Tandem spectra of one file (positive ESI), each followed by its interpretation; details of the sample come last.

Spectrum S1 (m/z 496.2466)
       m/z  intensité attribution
   149.061         21  C9H9O2+
   161.060         15 C10H9O2+
   175.039         49 C10H7O3+
   283.101         14
   309.081         16
   325.110         14 C19H17O5+
   351.090         26 C20H15O6+
   380.145          9 C22H22NO5+
   408.146         99 C23H22NO6+ (C4H12N2 lost)
   408.204          9
   409.150         36
   425.175         13
   479.223         15 C27H31N2O6+ (NH3 lost)
   496.247        100 C27H34N3O6+ (precursor)
Annotation: Ion C27H34N3O6+, likely [M+H]+ of C27H33N3O6; structure open. It comes off at 225 s.
Ranked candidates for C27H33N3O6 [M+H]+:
7% COc1ccc2cc1Oc1cc(cc(OC)c1O)C=CC(=O)NCCCCNCCCNC(=O)C=C2
4% COc1cc2cc(OC)c1C=CC(=O)NCCCCNCCCNC(=O)C=Cc1ccc(O)c(c1)O2
4% COc1cc2ccc1Oc1cc(cc(OC)c1O)C=CC(=O)NCCCCNCCCNC(=O)C=C2 (in silico)
85% none of these

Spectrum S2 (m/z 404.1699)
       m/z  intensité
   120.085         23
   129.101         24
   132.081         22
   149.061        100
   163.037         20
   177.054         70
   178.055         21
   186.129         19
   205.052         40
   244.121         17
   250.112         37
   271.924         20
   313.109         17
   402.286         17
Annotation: Ion formula probably C21H26NO7+. It comes off at 254 s.

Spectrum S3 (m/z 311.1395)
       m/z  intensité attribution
   103.051         10 C3H7N2O2+
   107.052         72
   108.054         14
   117.071         15    C9H9+
   133.062         26 C4H9N2O3+
   141.067         14 C6H9N2O2+
   144.082         23 C10H10N+
   146.060         80  C9H8NO+
   147.068         13
   152.133         10
   170.060         14 C11H8NO+
   188.071        100 C11H10NO2+
   189.075         20
   292.089         11
Annotation: [M+H]+ of C18H18N2O3; a weak lead is O=C(O)C(Cc1c[nH]c2ccccc12)NCc1ccccc1O or something close to it. It comes off at 259 s.
Ranked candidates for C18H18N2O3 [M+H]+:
30% O=C(O)C(Cc1c[nH]c2ccccc12)NCc1ccc(O)cc1
27% O=C(O)C(Cc1c[nH]c2ccccc12)NCc1ccccc1O
43% none of these

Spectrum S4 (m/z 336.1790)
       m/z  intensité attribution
   124.076         25 C7H10NO+
   136.076         56 C8H10NO+
   137.083          5
   145.028         10  C9H5O2+
   158.117          7 C8H16NO2+
   164.071        100 C9H10NO2+
   165.074         19
   166.074          6
   182.080         25 C9H12NO3+
   216.101          6 C13H14NO2+
   286.142          8 C17H20NO3+ (CH6O2 lost)
   288.131          5
   303.143          6
   316.110          7
Annotation: Ion formula probably C18H26NO5+. It comes off at 272 s.

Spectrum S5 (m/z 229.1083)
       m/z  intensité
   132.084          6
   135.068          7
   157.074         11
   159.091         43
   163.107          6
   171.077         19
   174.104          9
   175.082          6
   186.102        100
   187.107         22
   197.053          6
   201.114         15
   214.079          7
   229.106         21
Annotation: Precursor loses CO to 201.114, HNCO to 186.102. Tentative formulas, best first: C12H13N4O+, score 0.25. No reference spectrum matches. It comes off at 289 s.

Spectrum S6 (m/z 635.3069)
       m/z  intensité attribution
    89.063          9
   161.060          9 C10H9O2+
   242.164          9 C15H20N3+
   343.164        100
   344.167         28
   355.141          9
   448.016         10
   466.226         10 C27H32NO6+
   467.236         12
   506.464          9
   510.218         10
   551.121          9
   616.347          9
   633.350         23
Annotation: Ion formula probably C34H43N4O8+. The call may need more than this one scan. It comes off at 294 s.

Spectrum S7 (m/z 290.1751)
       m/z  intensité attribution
    93.071         10    C7H9+
   115.964         20
   117.036         47
   121.063         10   C8H9O+
   122.097         33  C8H12N+
   137.062         23  C8H9O2+
   140.107         79 C8H14NO+
   145.031         72
   149.059         21  C9H9O2+
   166.092         23
   177.055        100 C10H9O3+
   178.060         10
   188.070         10 C11H10NO2+
   290.177         35 C17H24NO3+ (precursor)
Annotation: Ion formula probably C17H24NO3+. It comes off at 326 s.

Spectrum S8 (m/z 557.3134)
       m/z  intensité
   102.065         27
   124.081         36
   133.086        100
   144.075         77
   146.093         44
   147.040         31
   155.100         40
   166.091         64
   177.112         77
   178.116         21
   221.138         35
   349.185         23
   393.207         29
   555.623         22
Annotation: Small ions: 144.075 C5H10N3O2+, 102.065 C3H8N3O+. No formula scored well. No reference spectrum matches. It comes off at 339 s.

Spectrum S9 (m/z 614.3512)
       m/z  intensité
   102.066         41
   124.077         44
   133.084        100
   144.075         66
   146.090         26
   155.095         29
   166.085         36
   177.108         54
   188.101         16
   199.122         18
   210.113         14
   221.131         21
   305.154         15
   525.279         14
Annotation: Small ions: 144.075 C5H10N3O2+, 124.077 C7H10NO+. No formula scored well. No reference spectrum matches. It comes off at 348 s.

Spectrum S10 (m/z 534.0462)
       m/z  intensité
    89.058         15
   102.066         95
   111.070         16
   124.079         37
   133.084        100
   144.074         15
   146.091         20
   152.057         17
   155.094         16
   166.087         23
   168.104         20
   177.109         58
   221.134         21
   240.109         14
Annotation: Small ions: 146.091 C5H12N3O2+, 89.058 C4H9O2+. Often a marker: 89.058 (polyethylene glycol unit); isomers are possible. No formula scored well. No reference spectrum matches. It comes off at 359 s.

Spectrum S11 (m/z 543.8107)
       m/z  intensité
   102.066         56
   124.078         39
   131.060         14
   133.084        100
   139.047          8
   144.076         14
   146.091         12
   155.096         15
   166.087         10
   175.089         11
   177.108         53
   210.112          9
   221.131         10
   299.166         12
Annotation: Small ions: 146.091 C5H12N3O2+. No formula scored well. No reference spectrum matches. It comes off at 360 s.

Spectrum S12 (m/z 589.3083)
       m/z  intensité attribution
   133.087         23
   144.077         15 C5H10N3O2+
   177.113         17
   188.102         18 C7H14N3O3+
   346.191         17 C22H24N3O+
   348.208         25 C22H26N3O+
   392.197         26
   406.212         26 C24H28N3O3+
   421.236         24
   464.218         99
   465.225        100 C28H33O6+
   466.231         63 C26H32N3O5+
   467.239         31
   589.304         32 C33H41N4O6+ (precursor)
Annotation: Ion formula probably C33H41N4O6+. This scan alone may not settle the call. It comes off at 363 s.
Ranked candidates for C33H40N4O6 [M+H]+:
28% CCC1=C(C)C(C=c2[nH]c(=Cc3[nH]c(CC4NC(=O)C(C)=C4CC)c(C)c3CCC(=O)O)c(CCC(=O)O)c2C)=NC1=O
72% none of these

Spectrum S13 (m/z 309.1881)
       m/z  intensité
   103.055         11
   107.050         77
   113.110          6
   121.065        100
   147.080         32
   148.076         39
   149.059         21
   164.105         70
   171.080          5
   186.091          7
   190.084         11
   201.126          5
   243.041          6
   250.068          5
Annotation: Tentative formulas, best first: C14H29O7+, score 0.12. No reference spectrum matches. It comes off at 378 s.

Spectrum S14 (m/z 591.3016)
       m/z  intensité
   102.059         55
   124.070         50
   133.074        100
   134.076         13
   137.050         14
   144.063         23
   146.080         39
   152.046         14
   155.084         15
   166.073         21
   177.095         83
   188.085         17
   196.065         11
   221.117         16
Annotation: Small ions: 146.080 C6H12NO3+. No formula scored well. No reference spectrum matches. It comes off at 399 s.

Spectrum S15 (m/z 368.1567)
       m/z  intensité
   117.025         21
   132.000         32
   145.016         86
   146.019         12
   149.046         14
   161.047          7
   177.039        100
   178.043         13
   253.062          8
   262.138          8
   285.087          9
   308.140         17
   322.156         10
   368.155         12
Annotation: Tentative formulas, best first: C18H21F3N3O2+, score 0.17. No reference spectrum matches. It comes off at 401 s.

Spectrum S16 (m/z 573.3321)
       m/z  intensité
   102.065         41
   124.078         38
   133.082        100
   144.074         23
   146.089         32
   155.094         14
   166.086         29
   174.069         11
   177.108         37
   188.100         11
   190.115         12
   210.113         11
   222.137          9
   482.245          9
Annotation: Small ions: 124.078 C7H10NO+. No formula scored well. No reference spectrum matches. It comes off at 408 s.

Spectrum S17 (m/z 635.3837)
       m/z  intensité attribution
   102.069         76
   124.083         36
   133.087        100 C6H13O3+ (*CCOCCOCCO)
   144.078         38
   146.095         62
   155.100         25
   166.089         30
   177.113         74 C8H17O4+ (*CCOCCOCCOCCO)
   199.092         17
   204.073         16
   210.121         18
   221.138         18 C10H21O5+ (*CCOCCOCCOCCOCCO)
   232.125         17
   437.240         15
Annotation: [M+H]+ of C28H58O15, probably HO-PEG14-OH, OCCOCCOCCOCCOCCOCCOCCOCCOCCOCCOCCOCCOCCOCCO. It comes off at 413 s.
Ranked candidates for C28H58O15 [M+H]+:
82% HO-PEG14-OH, OCCOCCOCCOCCOCCOCCOCCOCCOCCOCCOCCOCCOCCOCCO
18% none of these

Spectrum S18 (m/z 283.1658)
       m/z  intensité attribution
   103.054          5    C8H7+
   107.049        100   C7H7O+
   108.052         12
   121.064          6   C8H9O+
   133.063         29
   147.078         22
   155.080          5
Annotation: Ion formula probably C19H23O2+. This scan alone may not settle the call. It comes off at 414 s.

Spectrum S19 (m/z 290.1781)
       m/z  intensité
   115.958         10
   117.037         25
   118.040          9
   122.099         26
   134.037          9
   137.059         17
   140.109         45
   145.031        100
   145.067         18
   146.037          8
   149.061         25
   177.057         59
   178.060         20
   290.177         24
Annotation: Small ions: 140.109 C8H14NO+. Tentative formulas, best first: C14H28NO3S+, score 0.50. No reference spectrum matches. It comes off at 431 s.

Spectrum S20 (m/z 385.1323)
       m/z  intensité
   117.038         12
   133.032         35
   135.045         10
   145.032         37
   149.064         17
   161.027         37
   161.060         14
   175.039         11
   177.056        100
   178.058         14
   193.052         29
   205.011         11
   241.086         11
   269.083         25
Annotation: Ion formula C21H21O7+; adduct and structure open. This scan alone may not settle the call. It comes off at 432 s.

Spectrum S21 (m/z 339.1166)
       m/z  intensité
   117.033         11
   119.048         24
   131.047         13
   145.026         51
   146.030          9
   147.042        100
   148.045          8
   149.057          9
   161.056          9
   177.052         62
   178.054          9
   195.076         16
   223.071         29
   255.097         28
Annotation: Tentative formulas, best first: C15H19N2O7+, score 0.12. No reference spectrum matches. It comes off at 468 s.

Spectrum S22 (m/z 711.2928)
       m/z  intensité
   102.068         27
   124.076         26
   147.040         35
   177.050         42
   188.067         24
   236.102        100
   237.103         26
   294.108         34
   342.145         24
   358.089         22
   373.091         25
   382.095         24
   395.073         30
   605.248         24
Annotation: No formula scored well. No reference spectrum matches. It comes off at 469 s.

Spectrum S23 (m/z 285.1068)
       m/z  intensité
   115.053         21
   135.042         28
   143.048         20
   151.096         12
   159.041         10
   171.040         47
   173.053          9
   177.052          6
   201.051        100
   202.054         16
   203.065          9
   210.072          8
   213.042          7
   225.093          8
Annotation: Tentative formulas, best first: C12H17N2O6+, score 0.30. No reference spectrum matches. It comes off at 475 s.

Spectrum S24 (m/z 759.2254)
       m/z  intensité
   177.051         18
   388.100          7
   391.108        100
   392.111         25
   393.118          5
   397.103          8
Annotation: Tentative formulas, best first: C32H43N2O17S+, score 0.10. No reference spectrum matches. It comes off at 480 s.

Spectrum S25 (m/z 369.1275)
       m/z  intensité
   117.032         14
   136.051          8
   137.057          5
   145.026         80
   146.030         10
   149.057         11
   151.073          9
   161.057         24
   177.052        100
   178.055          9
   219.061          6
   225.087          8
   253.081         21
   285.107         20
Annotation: Tentative formulas, best first: C16H21N2O8+, score 0.12. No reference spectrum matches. It comes off at 504 s.

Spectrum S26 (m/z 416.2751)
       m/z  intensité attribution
   103.055          6    C8H7+
   104.060          5
   107.085         11   C8H11+
   117.067          7
   119.084        100   C9H11+
   120.087         14
   133.063          9   C9H9O+
   133.096          5
   135.079         17  C9H11O+
   147.116          5  C11H15+
   171.115          5
   275.198          4 C18H27O2+
   397.302          6
   416.277         11 C25H38NO4+ (precursor)
Annotation: Ion formula probably C25H38NO4+. This scan alone may not settle the call. It comes off at 520 s.

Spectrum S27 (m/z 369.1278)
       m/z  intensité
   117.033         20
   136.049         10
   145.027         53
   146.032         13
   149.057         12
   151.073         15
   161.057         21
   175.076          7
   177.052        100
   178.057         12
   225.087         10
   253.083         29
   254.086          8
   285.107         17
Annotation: Tentative formulas, best first: C16H21N2O8+, score 0.16. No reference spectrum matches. It comes off at 568 s.

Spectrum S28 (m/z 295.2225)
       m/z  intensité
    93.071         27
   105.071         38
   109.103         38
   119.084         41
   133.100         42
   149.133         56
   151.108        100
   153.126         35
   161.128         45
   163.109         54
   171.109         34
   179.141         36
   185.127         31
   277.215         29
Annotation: Precursor loses H2O to 277.215. Small ions: 149.133 C11H17+, 109.103 C8H13+, 93.071 C7H9+. Tentative formulas, best first: C13H31N2O5+, score 0.10. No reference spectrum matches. It comes off at 583 s.

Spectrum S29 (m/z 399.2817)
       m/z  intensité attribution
   107.085         42
   109.101         49   C8H13+
   121.100         39
   133.101         65
   135.116         99
   149.132        100
   159.115         44
   163.146         44
   167.106         38
   203.176         33
   215.178         37
   323.270         92
   324.273         45
   359.290         55
Annotation: Likely Lithocholic acid, CC(CCC(=O)O)C1CCC2C3CCC4CC(O)CCC4(C)C3CCC12C or a close isomer (C24H40O3, [M+Na]+). It comes off at 602 s.
Ranked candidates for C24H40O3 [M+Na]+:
49% Lithocholic acid, CC(CCC(=O)O)C1CCC2C3CCC4CC(O)CCC4(C)C3CCC12C
10% CC(CCC(=O)O)C1CCC2C3CCC4CCCCC4(C)C3C(O)CC12C
9% 7alpha-Hydroxy-5beta-cholan-24-oic Acid, CC(CCC(=O)O)C1CCC2C3C(O)CC4CCCCC4(C)C3CCC12C
4% CC(CCC(=O)O)C1CCC2C3CC(O)C4CCCCC4(C)C3CCC12C
4% CC(CCC(=O)O)C1CCC2C3CCC4CC(O)CCC4C3CCCC12C
24% none of these

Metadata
Source: Homo sapiens
MS platform: maXis
Study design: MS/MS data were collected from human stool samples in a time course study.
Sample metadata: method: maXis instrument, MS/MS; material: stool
Title: Human Stool Study from Human Stool
Repository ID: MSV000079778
